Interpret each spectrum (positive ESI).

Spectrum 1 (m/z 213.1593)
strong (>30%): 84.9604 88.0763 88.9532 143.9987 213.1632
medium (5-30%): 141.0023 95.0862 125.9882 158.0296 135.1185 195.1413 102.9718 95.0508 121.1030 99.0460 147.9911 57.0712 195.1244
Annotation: Best ion formula, uncertain: C11H21N2O2+. The call may need more than this one scan. Much of the strong signal is not assigned to this ion. Elutes at 160 s.

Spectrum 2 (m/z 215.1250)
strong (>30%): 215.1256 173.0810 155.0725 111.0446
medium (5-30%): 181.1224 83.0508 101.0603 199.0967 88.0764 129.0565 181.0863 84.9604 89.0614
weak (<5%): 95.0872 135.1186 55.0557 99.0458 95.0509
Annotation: No formula scored well. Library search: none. Elutes at 161 s.

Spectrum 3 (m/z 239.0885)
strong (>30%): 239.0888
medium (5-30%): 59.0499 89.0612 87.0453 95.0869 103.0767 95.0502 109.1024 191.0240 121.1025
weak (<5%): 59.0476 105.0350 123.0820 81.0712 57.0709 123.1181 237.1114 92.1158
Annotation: The ion is C10H16NaO5+. This ion alone may not settle the call. Elutes at 162 s.

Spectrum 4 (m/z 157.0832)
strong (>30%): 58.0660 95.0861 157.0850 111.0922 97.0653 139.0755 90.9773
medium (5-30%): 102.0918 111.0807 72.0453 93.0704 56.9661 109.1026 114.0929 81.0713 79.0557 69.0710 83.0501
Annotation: Best ion formula, uncertain: C6H14NaO3+. The call may need more than this one scan. Much of the strong signal is not assigned to this ion. Elutes at 162 s.

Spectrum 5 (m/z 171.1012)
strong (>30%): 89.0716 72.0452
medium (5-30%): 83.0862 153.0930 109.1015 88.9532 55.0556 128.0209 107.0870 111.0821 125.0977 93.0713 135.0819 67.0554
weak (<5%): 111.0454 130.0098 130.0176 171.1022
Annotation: The ion is C9H15O3+. This ion alone may not settle the call. Elutes at 164 s.

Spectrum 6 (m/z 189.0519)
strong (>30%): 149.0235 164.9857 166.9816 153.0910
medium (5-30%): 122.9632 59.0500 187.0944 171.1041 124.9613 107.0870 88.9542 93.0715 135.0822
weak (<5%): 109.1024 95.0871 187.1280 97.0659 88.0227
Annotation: The ion is C6H14KO4+. This ion alone may not settle the call. Much of the strong signal is not assigned to this ion. Elutes at 164 s.

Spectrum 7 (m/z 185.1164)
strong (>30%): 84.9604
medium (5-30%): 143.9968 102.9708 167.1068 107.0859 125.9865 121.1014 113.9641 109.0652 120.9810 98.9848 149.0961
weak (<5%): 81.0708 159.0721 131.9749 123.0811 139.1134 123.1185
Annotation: Best ion formula, uncertain: C10H17O3+. This ion alone may not settle the call. Much of the strong signal is not assigned to this ion. Elutes at 164 s.

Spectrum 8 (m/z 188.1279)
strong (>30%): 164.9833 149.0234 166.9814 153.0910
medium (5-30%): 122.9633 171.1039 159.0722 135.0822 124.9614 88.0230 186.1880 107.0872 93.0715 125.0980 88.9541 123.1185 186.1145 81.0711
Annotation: Likely formula C9H14O3 ([M+NH4]+, ion C9H18NO3+). Much of the strong signal is not assigned to this ion. Elutes at 164 s.

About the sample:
Organism listed for the study: Law enforcement seizures, Powder
Material: seized new psychoactive substance powder dissolved in methanol
Extract: methanol
Dataset: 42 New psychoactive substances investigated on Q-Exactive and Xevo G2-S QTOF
